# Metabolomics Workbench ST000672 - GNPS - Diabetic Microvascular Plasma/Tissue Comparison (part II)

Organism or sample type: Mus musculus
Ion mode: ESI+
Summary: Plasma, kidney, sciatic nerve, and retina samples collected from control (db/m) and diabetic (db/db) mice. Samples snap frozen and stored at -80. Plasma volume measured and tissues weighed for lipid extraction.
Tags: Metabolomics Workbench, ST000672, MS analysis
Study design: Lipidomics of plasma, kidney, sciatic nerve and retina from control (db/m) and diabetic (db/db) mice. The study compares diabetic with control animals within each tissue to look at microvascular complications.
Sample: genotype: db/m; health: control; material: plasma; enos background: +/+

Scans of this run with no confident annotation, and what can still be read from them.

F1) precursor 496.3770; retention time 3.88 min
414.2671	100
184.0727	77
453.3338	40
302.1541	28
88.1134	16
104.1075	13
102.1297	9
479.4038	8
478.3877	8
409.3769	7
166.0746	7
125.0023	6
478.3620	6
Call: Tentative composition C25H55NO6P+. Class: Glycerophospholipids.
Peaks:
  88.1134 C5H14N+
  104.1075 C5H14NO+
  184.0727 C5H15NO4P+
  453.3338 C23H50O6P+

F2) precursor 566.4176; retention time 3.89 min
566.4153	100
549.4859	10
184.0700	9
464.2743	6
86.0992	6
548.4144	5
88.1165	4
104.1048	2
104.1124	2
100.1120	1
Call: Composition C29H61NO7P+; not identified further.

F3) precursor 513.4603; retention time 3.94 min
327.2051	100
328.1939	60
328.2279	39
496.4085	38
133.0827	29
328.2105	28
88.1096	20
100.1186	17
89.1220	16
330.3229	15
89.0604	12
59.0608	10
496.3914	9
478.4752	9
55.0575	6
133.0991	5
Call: By mass alone: 89.0604 C4H9O2+, 59.0608 C2H7N2+. No formula scored well. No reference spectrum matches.

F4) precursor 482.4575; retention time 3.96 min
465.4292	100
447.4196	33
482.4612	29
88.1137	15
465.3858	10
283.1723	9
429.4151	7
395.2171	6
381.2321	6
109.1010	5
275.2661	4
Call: Precursor loses H2O + NH3 to 447.4196. Tentative formulas, best first: C30H60NO3+ 0.86. Assuming C30H60NO3+: assigned ions: 465.4292 C30H57O3+, 447.4196 C30H55O2+, 109.1010 C8H13+. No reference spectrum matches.

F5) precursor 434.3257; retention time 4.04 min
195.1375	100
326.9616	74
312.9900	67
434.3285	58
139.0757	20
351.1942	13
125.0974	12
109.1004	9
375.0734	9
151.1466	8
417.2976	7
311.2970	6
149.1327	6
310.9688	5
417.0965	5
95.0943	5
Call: Composition C26H44NO4+; not identified further. This scan alone may not settle the call.

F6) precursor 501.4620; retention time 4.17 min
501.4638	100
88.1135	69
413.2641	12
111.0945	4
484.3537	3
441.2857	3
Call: By mass alone: 88.1135 C5H14N+. Tentative formulas, best first: C29H61N2O4+ 0.14. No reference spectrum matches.

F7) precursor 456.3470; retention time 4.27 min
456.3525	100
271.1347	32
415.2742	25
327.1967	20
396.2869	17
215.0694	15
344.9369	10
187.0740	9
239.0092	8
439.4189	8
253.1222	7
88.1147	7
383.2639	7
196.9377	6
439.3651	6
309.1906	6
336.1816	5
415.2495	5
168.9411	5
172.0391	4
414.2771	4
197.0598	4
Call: Tentative composition C29H46NO3+.

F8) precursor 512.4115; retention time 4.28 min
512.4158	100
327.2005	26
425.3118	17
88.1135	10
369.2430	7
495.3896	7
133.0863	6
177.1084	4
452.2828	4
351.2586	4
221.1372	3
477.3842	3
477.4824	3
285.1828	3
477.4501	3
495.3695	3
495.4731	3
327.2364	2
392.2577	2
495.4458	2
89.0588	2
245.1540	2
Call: Tentative composition C26H58NO8+. This scan alone may not settle the call.
Peaks:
  89.0588 C4H9O2+
  133.0863 C6H13O3+
  245.1540 C16H21O2+
  327.2005 C14H31O8+
  425.3118 C21H45O8+
  495.3896 C26H55O8+
  512.4158 C26H58NO8+ (precursor)
